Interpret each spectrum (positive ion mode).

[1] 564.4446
311.2806 : 0.03
310.2824 : 0.18
309.2775 : 1.00 = C20H37O2+
267.1570 : 0.02
251.1239 : 0.07
249.1434 : 0.06
208.1386 : 0.03
207.1355 : 0.23
165.0918 : 0.02
97.1033 : 0.03
ID: [M+NH4]+ of C30H58O8; a weak lead is CCCCCCCCC=CCCCCCCCC(=O)OCCOCCOCCOCCOCCOCCO or something close to it. Estimated probability 0.63. RT 535 s.
Ranked candidates for C30H58O8 [M+NH4]+: 0.63 CCCCCCCCC=CCCCCCCCC(=O)OCCOCCOCCOCCOCCOCCO; 0.37 something else

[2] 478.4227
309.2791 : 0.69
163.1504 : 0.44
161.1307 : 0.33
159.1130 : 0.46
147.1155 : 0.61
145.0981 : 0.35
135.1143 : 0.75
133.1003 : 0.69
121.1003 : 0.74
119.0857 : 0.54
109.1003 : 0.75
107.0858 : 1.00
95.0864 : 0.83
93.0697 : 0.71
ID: Tentative composition C30H56NO3+. A better scan would help confirm this. RT 536 s.

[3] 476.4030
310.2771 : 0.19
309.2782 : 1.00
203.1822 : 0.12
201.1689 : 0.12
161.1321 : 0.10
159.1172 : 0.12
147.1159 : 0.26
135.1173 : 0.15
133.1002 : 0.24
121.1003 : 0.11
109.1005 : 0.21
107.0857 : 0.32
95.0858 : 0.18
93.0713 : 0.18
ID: By mass alone: 161.1321 C12H17+, 159.1172 C12H15+, 147.1159 C11H15+, 133.1002 C10H13+, 121.1003 C9H13+, 109.1005 C8H13+, 107.0857 C8H11+, 95.0858 C7H11+. RT 537 s.

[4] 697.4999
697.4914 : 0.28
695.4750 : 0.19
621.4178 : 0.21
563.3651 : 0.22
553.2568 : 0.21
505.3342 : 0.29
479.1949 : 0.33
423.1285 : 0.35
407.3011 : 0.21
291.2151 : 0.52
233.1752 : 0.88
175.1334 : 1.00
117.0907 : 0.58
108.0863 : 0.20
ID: By mass alone: 117.0907 C6H13O2+. RT 538 s.

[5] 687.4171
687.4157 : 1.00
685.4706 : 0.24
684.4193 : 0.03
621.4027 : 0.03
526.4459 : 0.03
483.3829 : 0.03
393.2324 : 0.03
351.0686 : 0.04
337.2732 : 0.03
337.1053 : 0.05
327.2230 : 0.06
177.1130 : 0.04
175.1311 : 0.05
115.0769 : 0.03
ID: Unassigned. RT 539 s.

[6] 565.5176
309.2776 : 0.56 = C20H37O2+
265.2524 : 1.00 = C18H33O+
247.2400 : 0.74 = C18H31+
207.1353 : 0.34
207.1003 : 0.25
195.1711 : 0.22
177.1634 : 0.22 = C13H21+
149.1320 : 0.38 = C11H17+
135.1176 : 0.43
123.1163 : 0.24 = C9H15+
121.1014 : 0.34 = C9H13+
109.1043 : 0.21
97.1025 : 0.27
95.0886 : 0.21
ID: Tentative composition C36H69O4+. A better scan would help confirm this. Estimated probability 0.87. RT 540 s.

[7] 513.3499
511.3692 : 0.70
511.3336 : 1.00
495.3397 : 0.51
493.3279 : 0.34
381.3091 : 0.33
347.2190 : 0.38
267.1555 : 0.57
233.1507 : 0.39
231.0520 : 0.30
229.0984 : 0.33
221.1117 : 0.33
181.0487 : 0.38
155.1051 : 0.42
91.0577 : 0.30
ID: Losses from the precursor: H2O to 495.3397, C5H8O4 to 381.3091. RT 540 s.

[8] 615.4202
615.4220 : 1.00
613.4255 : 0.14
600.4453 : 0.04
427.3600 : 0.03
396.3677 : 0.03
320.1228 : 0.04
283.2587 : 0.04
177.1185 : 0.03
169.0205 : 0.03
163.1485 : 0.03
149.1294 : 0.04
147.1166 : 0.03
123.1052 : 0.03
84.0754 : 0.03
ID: Tentative composition C35H60NaO7+. RT 541 s.

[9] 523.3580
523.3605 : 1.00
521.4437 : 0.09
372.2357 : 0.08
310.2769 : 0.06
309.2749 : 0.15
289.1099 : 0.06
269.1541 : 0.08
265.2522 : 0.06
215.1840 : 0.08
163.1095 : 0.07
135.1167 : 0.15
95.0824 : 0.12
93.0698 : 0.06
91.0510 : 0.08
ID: Tentative composition C28H52NaO7+. A better scan would help confirm this. RT 544 s.

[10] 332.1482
247.1462 : 0.02
225.0393 : 0.02
189.0916 : 0.02
150.0612 : 0.13
149.0590 : 1.00 = C9H9O2+ (*CCOC(=O)c1ccccc1)
106.0899 : 0.03
106.0439 : 0.03
105.0323 : 0.30 = C7H5O+ benzoyl
ID: Best structure, with high confidence: Diethylene glycol dibenzoate, O=C(OCCOCCOC(=O)c1ccccc1)c1ccccc1 (C18H18O5, [M+NH4]+). Class: Benzene and substituted derivatives. A better scan would help confirm this. Estimated probability 0.91. RT 547 s.
Ranked candidates for C18H18O5 [M+NH4]+: 0.91 Diethylene glycol dibenzoate, O=C(OCCOCCOC(=O)c1ccccc1)c1ccccc1; 0.09 something else

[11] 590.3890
313.0897 : 0.05 = C14H17O8+
275.0363 : 0.03
258.0319 : 0.08
257.0278 : 1.00 = C10H9O8+
239.0172 : 0.15 = C10H7O7+
211.0231 : 0.12 = C9H7O6+
199.1298 : 0.03
183.0294 : 0.08
167.0360 : 0.02
165.0179 : 0.03
ID: Tentative composition C30H56NO10+. Estimated probability 0.69. RT 550 s.

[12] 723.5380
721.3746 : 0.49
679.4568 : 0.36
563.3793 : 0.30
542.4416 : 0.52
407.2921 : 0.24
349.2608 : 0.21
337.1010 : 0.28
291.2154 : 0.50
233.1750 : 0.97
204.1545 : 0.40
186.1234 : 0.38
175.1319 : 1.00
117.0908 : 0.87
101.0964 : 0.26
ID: Tentative composition C42H75O9+. Another ion of the same compound would help confirm this. RT 550 s.

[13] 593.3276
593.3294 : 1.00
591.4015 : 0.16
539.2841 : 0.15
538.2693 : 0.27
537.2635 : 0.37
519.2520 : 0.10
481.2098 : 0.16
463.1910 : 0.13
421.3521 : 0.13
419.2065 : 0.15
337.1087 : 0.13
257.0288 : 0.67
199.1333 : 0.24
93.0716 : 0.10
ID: Losses from the precursor: C4H8 to 537.2635. RT 552 s.

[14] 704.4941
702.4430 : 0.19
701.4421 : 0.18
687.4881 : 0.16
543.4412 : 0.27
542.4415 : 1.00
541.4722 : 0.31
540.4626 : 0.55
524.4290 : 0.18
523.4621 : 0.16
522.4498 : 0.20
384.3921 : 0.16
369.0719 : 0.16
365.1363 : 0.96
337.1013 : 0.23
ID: Losses from the precursor: C6H10O5 to 542.4415, C6H12O6 to 524.4290. RT 552 s.

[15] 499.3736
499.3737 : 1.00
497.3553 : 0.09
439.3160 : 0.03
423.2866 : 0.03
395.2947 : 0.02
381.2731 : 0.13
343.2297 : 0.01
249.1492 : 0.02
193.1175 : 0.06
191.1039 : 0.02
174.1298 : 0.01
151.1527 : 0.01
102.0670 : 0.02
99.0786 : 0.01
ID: Tentative composition C30H52NaO4+. A better scan would help confirm this. RT 555 s.

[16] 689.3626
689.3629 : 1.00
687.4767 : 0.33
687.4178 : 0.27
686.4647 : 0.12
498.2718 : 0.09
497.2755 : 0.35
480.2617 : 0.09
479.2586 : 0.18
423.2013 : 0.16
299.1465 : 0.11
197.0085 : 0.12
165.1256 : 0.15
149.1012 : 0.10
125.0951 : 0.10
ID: Unassigned. RT 558 s.

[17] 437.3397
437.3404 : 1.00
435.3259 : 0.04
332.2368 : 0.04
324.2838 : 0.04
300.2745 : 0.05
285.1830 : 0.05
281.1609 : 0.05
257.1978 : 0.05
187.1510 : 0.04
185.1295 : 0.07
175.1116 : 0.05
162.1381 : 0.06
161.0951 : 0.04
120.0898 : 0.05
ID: Tentative composition C30H45O2+. RT 561 s.

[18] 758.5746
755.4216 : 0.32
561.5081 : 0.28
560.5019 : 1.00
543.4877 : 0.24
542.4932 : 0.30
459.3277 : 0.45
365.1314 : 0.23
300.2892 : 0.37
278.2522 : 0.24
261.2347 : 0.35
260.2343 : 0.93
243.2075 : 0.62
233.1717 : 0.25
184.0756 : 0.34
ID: No annotation. RT 562 s.

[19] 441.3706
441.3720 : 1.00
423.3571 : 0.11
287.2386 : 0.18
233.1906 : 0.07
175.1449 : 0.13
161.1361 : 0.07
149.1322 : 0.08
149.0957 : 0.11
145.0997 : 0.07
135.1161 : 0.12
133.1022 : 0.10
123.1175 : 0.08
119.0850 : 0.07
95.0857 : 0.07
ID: Ion C30H49O2+, likely [M+H]+ of C30H48O2; structure open. RT 565 s.

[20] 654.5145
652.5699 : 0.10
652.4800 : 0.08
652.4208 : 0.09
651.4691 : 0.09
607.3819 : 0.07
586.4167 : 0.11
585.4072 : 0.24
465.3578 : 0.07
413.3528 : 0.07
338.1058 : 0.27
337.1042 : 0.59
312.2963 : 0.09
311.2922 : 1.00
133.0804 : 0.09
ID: Ion C34H72NO10+, likely [M+NH4]+ of C34H68O10; structure open. RT 567 s.

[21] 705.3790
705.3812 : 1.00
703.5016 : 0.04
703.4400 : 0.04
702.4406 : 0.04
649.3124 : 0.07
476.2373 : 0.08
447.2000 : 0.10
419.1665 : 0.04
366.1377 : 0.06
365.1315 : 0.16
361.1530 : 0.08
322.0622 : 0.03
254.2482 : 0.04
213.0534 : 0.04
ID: Tentative composition C36H58NaO12+. A better scan would help confirm this. RT 568 s.

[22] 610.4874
608.4695 : 0.09
607.4697 : 0.08
606.3450 : 0.08
589.4664 : 0.07
417.3697 : 0.07
345.2419 : 0.07
312.2984 : 0.07
311.2919 : 1.00 = C20H39O2+
297.2520 : 0.07
279.2328 : 0.09
279.1538 : 0.08
262.2529 : 0.18 = C18H32N+
191.0599 : 0.09
118.1210 : 0.08
ID: [M+NH4]+ of C32H64O9; a weak lead is CCCCCCCCCCCCCCCCCC(=O)OCCOCCOCCOCCOCCOCCOCCO or something close to it. A better scan would help confirm this. Estimated probability 0.52. RT 570 s.
Ranked candidates for C32H64O9 [M+NH4]+: 0.52 CCCCCCCCCCCCCCCCCC(=O)OCCOCCOCCOCCOCCOCCOCCO; 0.48 something else

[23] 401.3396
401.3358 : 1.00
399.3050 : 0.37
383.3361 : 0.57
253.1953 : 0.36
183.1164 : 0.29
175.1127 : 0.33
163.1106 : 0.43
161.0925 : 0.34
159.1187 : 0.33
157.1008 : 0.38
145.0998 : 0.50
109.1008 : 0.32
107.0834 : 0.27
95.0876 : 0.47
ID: By mass alone: 157.1008 C12H13+, 109.1008 C8H13+. RT 572 s.

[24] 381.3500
185.1299 : 0.23
173.1313 : 0.30 = C13H17+
171.1178 : 0.27
159.1167 : 0.87 = C12H15+
147.1178 : 0.57
145.1002 : 1.00 = C11H13+
133.1011 : 0.91 = C10H13+
131.0872 : 0.40
117.0703 : 0.43 = C9H9+
109.1022 : 0.25
107.0835 : 0.25
105.0688 : 0.79 = C8H9+
95.0873 : 0.40
91.0547 : 0.36 = C7H7+
ID: Tentative composition C28H45+. Estimated probability 0.82. RT 573 s.

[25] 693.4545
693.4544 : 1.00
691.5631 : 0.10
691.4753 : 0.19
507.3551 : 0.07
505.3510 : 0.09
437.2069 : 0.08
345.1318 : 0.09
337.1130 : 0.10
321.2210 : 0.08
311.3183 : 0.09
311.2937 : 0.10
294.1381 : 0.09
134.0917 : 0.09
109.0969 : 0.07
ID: The ion is C37H66NaO10+. A better scan would help confirm this. RT 574 s.

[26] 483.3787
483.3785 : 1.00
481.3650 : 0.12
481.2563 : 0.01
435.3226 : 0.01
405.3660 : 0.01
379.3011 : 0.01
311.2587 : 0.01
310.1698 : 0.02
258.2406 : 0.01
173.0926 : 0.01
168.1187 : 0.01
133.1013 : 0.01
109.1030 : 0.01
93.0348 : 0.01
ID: Tentative composition C30H52NaO3+. RT 576 s.

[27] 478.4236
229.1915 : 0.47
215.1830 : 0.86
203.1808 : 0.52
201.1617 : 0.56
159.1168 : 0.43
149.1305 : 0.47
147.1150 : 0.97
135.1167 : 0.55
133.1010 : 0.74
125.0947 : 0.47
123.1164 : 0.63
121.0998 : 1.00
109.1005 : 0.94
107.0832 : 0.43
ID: Tentative composition C30H56NO3+. RT 576 s.

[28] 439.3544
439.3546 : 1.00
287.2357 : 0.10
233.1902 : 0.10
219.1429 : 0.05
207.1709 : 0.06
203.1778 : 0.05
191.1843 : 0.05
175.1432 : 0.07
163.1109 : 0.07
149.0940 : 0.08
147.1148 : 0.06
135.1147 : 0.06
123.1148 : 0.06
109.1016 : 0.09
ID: The ion is C30H47O2+. RT 576 s.

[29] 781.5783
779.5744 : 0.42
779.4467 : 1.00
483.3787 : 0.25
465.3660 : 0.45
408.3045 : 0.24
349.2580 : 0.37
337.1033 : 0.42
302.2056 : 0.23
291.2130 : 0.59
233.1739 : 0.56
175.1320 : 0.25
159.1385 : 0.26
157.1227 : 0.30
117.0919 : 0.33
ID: By mass alone: 157.1227 C9H17O2+. RT 577 s.

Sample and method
Species: Homo sapiens
Instrument: maXis
Study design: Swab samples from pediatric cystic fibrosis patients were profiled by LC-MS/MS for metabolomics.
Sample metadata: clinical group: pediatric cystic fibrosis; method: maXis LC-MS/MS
Title: Pediatric CF samples
